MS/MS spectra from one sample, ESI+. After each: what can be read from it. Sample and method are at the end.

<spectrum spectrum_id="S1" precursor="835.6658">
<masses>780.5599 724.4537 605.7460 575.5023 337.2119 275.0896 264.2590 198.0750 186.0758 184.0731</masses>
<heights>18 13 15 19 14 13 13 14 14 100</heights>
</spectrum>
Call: Tentative composition C49H92N2O6P+. Elutes at 7.5 min.

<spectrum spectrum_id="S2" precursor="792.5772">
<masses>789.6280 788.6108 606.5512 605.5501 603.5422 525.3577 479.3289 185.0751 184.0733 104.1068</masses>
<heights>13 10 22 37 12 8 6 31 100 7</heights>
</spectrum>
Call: Tentative composition C42H83NO10P+. Likely class: Glycerophospholipids. Elutes at 7.8 min.
Assigned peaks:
603.5422 C36H76O4P+
605.5501 C39H73O4+
606.5512 C35H77NO4P+

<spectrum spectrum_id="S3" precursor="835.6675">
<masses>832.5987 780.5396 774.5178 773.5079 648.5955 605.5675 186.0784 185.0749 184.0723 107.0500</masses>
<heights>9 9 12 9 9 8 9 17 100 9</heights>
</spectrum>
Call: Probably SM 44:5;O2, C49H91N2O6P, as [M+H]+. Elutes at 8.6 min.
Assigned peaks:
107.0500 C7H7O+

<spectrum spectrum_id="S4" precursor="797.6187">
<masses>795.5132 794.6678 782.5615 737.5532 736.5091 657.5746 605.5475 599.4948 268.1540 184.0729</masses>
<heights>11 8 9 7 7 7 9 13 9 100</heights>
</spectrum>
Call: Tentatively the lipid SM 40:4;O3 (C45H85N2O7P, [M+H]+). Elutes at 8.6 min.
Assigned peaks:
268.1540 C14H22NO4+
737.5532 C42H78N2O6P+

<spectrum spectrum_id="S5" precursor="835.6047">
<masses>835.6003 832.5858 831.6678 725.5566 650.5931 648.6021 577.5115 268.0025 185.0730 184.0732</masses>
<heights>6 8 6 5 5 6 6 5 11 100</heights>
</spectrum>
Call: Tentative composition C48H85NO8P+. The selected precursor is its M+1 isotope peak. Elutes at 9.4 min.

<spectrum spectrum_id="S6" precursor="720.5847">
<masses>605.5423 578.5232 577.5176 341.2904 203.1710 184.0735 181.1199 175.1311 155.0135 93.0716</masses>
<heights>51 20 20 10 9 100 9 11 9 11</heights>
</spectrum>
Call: Tentatively the lipid PC O-32:0 (C40H82NO7P, [M+H]+). A better scan would help confirm this. Elutes at 10.6 min.
Assigned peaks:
175.1311 C9H19O3+
577.5176 C37H69O4+
578.5232 C33H73NO4P+

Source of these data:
Mass spectrometer: maXis
Preparation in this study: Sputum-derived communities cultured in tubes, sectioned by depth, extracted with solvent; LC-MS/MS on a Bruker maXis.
Sample: run type: standard
Study: 3D WinCF Tubes
Tags: cystic fibrosis
